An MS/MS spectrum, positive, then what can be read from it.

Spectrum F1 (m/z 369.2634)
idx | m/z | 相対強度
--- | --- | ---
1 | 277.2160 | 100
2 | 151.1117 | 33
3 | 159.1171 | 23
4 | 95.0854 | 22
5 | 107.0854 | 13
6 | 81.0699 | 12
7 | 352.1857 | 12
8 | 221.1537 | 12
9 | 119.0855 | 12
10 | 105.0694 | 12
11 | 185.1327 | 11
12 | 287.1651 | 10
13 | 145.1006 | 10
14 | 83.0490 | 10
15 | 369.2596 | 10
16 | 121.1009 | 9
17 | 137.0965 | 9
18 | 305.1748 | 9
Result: By mass alone: 159.1171 C12H15+, 151.1117 C10H15O+, 137.0965 C9H13O+, 121.1009 C9H13+, 119.0855 C9H11+, 107.0854 C8H11+, 105.0694 C8H9+, 95.0854 C7H11+, 83.0490 C5H7O+, 81.0699 C6H9+. It comes off at 457 s.

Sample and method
Source given for the study: environmental samples
Acquired on: Q Exactive
Study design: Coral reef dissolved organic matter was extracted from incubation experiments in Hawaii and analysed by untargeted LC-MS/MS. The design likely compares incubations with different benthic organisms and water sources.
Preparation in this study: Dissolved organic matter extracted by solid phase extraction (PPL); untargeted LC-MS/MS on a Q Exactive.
Setting: coral reef incubation experiment
Material: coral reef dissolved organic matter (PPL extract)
Extract: solid phase extraction PPL
Data set: Coral reef DOM - REACTOME Hawaii 2017
Accession: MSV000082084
